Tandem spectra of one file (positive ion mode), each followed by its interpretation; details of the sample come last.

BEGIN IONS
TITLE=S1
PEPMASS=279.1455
82.052 8
95.061 15 C5H7N2+ loss of C8H12N2O3
110.071 17 C5H8N3+ loss of C8H11NO3
122.072 7 C6H8N3+ loss of C7H11NO3
167.093 7 C7H11N4O+ loss of C6H8O2
194.130 14 C10H16N3O+ loss of C3H3NO2
195.087 35 C8H11N4O2+ loss of C5H8O
206.127 7
251.150 27 C12H19N4O2+ loss of CO
262.119 5 C13H16N3O3+ loss of NH3
279.146 100 precursor
END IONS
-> C13H19N4O3+; most likely C13H18N4O3 as [M+H]+. No structure assigned. Class: Carboxylic acids and derivatives. RT = 1.9 min

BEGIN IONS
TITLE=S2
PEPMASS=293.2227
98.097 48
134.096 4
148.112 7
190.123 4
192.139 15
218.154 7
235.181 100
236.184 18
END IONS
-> Candidate ion formulas, none certain: C17H29N2O2+ 0.81. If right, neutral C17H28N2O2, [M+H]+. Under C17H29N2O2+: main product ions: 235.181 C14H23N2O+, 218.154 C14H20NO+, 192.139 C12H18NO+, 190.123 C12H16NO+, 148.112 C10H14N+, 134.096 C9H12N+, 98.097 C6H12N+. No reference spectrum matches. RT = 8.1 min

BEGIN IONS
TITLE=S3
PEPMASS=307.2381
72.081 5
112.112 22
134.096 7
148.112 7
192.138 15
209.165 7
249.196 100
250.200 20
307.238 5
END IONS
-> Candidate ion formulas, none certain: C18H31N2O2+ 0.78. If right, neutral C18H30N2O2, [M+H]+. Under C18H31N2O2+: fragments: 249.196 C15H25N2O+, 209.165 C12H21N2O+, 192.138 C12H18NO+, 148.112 C10H14N+, 134.096 C9H12N+, 112.112 C7H14N+, 72.081 C4H10N+. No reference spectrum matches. RT = 8.4 min

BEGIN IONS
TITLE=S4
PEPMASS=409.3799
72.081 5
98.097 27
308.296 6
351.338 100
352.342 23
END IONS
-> Candidate ion formulas, none certain: C25H49N2O2+ 0.83. Under C25H49N2O2+: assigned ions: 351.338 C22H43N2O+, 308.296 C20H38NO+, 98.097 C6H12N+, 72.081 C4H10N+. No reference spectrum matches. RT = 15.1 min

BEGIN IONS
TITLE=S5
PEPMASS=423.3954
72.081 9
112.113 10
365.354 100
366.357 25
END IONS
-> Candidate ion formulas, none certain: C26H51N2O2+ 0.79. Under C26H51N2O2+: assigned ions: 365.354 C23H45N2O+, 112.113 C7H14N+, 72.081 C4H10N+. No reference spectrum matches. RT = 15.4 min

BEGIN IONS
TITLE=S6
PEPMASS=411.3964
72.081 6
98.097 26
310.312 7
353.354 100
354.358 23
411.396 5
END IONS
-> Small ions: 98.097 C6H12N+, 72.081 C4H10N+. Candidate ion formulas, none certain: C25H51N2O2+ 0.43. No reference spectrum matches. RT = 16.1 min

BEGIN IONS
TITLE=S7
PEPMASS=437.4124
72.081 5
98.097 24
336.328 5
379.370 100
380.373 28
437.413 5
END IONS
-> Small ions: 98.097 C6H12N+. Candidate ion formulas, none certain: C27H53N2O2+ 0.40. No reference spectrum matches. RT = 16.3 min

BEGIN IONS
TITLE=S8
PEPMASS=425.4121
72.081 6 C4H10N+
112.112 12 C7H14N+
367.370 100 C23H47N2O+ loss of C3H6O
368.373 30
END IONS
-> Tentative composition C26H53N2O2+. RT = 16.3 min

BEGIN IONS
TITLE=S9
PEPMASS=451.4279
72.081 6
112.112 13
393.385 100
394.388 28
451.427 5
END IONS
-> Small ions: 112.112 C7H14N+, 72.081 C4H10N+. Candidate ion formulas, none certain: C28H55N2O2+ 0.49. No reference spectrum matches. RT = 16.6 min

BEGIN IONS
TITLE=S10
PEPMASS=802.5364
184.074 6 C5H15NO4P+
226.950 5
309.279 5 C20H37O2+
802.541 100 precursor
END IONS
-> Tentative composition C46H77NO8P+. RT = 19.2 min

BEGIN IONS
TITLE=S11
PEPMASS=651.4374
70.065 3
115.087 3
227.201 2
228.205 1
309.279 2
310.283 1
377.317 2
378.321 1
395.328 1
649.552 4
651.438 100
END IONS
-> Small ions: 115.087 C5H11N2O+, 70.065 C4H8N+. No formula scored well. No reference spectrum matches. RT = 23.8 min

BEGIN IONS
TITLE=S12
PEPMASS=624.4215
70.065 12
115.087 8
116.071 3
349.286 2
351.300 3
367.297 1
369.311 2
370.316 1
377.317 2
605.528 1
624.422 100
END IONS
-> Small ions: 116.071 C5H10NO2+, 115.087 C5H11N2O+, 70.065 C4H8N+. Candidate ion formulas, none certain: C33H58N3O8+ 0.33. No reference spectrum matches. RT = 23.8 min

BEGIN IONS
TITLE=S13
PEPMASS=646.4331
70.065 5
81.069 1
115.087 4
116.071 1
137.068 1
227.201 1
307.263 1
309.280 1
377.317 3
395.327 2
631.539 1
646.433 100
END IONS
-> Small ions: 116.071 C5H10NO2+, 115.087 C5H11N2O+, 70.065 C4H8N+. No formula scored well. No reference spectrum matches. RT = 23.8 min

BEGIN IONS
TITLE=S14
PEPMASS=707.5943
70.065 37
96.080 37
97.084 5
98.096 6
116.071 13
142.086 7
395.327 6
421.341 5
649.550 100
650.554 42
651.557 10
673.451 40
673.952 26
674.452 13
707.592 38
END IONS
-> Small ions: 116.071 C5H10NO2+, 98.096 C6H12N+, 96.080 C6H10N+, 70.065 C4H8N+. No formula scored well. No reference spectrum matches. RT = 23.9 min

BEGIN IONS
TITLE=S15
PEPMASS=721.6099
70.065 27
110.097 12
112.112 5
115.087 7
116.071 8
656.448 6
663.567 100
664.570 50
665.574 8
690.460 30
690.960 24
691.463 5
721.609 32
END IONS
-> Small ions: 116.071 C5H10NO2+, 115.087 C5H11N2O+, 110.097 C7H12N+, 70.065 C4H8N+. No formula scored well. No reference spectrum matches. RT = 24.0 min

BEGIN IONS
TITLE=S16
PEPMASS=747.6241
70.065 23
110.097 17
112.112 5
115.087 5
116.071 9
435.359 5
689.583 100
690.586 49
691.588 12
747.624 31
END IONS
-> Small ions: 116.071 C5H10NO2+, 112.112 C7H14N+, 110.097 C7H12N+, 70.065 C4H8N+. No formula scored well. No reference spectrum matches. RT = 24.3 min

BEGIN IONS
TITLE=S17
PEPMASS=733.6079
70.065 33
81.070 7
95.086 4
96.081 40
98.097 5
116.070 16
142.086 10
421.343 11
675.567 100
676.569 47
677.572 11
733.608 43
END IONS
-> Small ions: 116.070 C5H10NO2+, 96.081 C6H10N+, 81.070 C6H9+, 70.065 C4H8N+. No formula scored well. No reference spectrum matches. RT = 24.4 min

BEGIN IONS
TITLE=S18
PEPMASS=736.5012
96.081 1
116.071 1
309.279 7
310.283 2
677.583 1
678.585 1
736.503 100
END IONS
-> Small ions: 116.071 C5H10NO2+, 96.081 C6H10N+. No formula scored well. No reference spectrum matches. RT = 26.7 min

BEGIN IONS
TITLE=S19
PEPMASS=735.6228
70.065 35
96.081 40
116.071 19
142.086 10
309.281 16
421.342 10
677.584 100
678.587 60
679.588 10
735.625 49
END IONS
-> Small ions: 116.071 C5H10NO2+, 96.081 C6H10N+, 70.065 C4H8N+. No formula scored well. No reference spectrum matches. RT = 26.8 min

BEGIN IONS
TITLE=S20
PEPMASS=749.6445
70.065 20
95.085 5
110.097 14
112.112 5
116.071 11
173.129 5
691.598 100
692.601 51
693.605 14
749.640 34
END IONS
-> Small ions: 116.071 C5H10NO2+, 110.097 C7H12N+, 70.065 C4H8N+. No formula scored well. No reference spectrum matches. RT = 26.8 min

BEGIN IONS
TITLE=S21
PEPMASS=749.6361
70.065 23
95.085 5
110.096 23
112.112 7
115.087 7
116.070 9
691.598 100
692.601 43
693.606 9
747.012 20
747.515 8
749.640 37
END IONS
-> Small ions: 116.070 C5H10NO2+, 115.087 C5H11N2O+, 112.112 C7H14N+, 110.096 C7H12N+, 95.085 C7H11+, 70.065 C4H8N+. No formula scored well. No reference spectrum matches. RT = 26.9 min

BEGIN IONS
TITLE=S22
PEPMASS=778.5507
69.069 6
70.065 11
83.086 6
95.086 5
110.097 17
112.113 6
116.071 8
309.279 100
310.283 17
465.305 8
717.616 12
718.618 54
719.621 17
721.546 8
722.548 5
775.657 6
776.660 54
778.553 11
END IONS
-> Small ions: 116.071 C5H10NO2+, 112.113 C7H14N+, 110.097 C7H12N+, 95.086 C7H11+, 83.086 C6H11+, 70.065 C4H8N+, 69.069 C5H9+. No formula scored well. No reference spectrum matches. RT = 27.2 min

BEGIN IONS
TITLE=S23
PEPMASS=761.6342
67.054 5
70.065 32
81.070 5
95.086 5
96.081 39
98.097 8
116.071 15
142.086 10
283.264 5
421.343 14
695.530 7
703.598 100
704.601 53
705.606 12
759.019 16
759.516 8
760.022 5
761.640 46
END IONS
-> Small ions: 116.071 C5H10NO2+, 98.097 C6H12N+, 96.081 C6H10N+, 95.086 C7H11+, 70.065 C4H8N+, 67.054 C5H7+. No formula scored well. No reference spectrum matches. RT = 27.3 min

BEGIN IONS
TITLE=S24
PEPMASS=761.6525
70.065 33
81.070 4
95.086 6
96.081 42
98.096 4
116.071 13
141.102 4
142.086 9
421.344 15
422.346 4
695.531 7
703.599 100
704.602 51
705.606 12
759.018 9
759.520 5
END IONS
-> Small ions: 116.071 C5H10NO2+, 96.081 C6H10N+, 95.086 C7H11+, 70.065 C4H8N+. No formula scored well. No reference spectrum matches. RT = 27.3 min

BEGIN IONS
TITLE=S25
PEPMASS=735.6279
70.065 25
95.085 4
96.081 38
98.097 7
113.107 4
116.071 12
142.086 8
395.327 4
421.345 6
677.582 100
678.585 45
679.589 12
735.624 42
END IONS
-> Small ions: 116.071 C5H10NO2+, 98.097 C6H12N+, 96.081 C6H10N+, 70.065 C4H8N+. No formula scored well. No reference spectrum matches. RT = 27.3 min

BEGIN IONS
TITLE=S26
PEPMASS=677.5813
67.054 5 C5H7+
70.065 88 C4H8N+
81.070 9 C6H9+
95.086 8 C7H11+
97.076 5 C5H9N2+
115.087 100 C5H11N2O+
116.071 13 C5H10NO2+
263.237 11 C18H31O+
359.306 8 C23H39N2O+
377.317 67 C23H41N2O2+
378.302 9 C23H40NO3+
378.319 18
395.327 55 C23H43N2O3+
396.331 14
397.342 7 C23H45N2O3+
413.339 10 C23H45N2O4+
659.572 7 C41H75N2O4+ loss of H2O
677.583 79 precursor
END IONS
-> [M+H]+ of C41H76N2O5; a weak lead is CCCCCCCCC=CCCCCCCCC(=O)OC(C=CCCCCCCCC)CCCCCCC(=O)NC(CCCN)C(=O)O or something close to it. RT = 27.4 min.
Structure candidates for C41H76N2O5 [M+H]+, most likely first: 0.18 CCCCCCCCC=CCCCCCCCC(=O)OC(C=CCCCCCCCC)CCCCCCC(=O)NC(CCCN)C(=O)O; 0.82 none of these

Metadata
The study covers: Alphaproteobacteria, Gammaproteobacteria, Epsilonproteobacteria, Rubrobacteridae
Instrument: maXis
Material: bacterial cells
Method: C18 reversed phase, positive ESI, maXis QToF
Extract: acetone extract of biomass
Project: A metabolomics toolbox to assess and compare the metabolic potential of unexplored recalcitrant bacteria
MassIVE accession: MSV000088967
